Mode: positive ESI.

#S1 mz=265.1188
[81.071,0.59][C6H9+ (loss of C7H8N2O4)]  [93.070,0.75][C7H9+ (loss of C6H8N2O4)]  [95.050,0.63][C6H7O+ (loss of C7H10N2O3)]  [95.086,0.73][C7H11+ (loss of C6H6N2O4)]  [99.045,0.99][C5H7O2+ (loss of C8H10N2O2)]
[105.070,0.65][C8H9+ (loss of C5H8N2O4)]  [107.086,0.53][C8H11+ (loss of C5H6N2O4)]  [109.065,0.74][C7H9O+ (loss of C6H8N2O3)]  [121.065,0.55][C8H9O+ (loss of C5H8N2O3)]  [135.080,0.60][C9H11O+ (loss of C4H6N2O3)]
[161.097,0.64][C11H13O+ (loss of C2H4N2O3)]  [187.112,0.60]  [205.122,0.79]  [247.132,1.00]
-> Composition C13H17N2O4+; not identified further. Class: Carboxylic acids and derivatives. A better scan would help confirm this. Estimated probability 0.98. Retention 150 s.

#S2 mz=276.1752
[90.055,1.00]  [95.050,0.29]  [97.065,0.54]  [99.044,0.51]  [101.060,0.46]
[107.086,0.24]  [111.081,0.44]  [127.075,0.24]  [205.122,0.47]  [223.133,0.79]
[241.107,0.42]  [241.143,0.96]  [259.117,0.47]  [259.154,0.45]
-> By mass alone: 90.055 C3H8NO2+. Retention 150 s.

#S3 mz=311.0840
[69.034,0.14][C4H5O+]  [81.070,0.15][C6H9+]  [93.070,0.24][C7H9+]  [95.050,0.24][C6H7O+]  [95.086,0.15][C7H11+]
[97.065,0.19][C6H9O+]  [107.086,0.18][C8H11+]  [109.065,0.19][C7H9O+]  [109.102,0.15][C8H13+]  [123.081,0.17][C8H11O+ (loss of C4H4N4O3S)]
[183.080,0.17][C11H9N3+•]  [211.075,1.00]  [253.085,0.16]  [293.137,0.14]
-> Tentative composition C12H15N4O4S+. A better scan would help confirm this. Estimated probability 0.63. Retention 150 s.

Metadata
Source given for the study: chemicals
Acquired on: Q Exactive Plus
Sample metadata: setting: Metal surface; time: 45 min; material: phenylacetyl L-glutamine; dose: 1 uM
Title: Swabbing Project Massive Documents data
Accession: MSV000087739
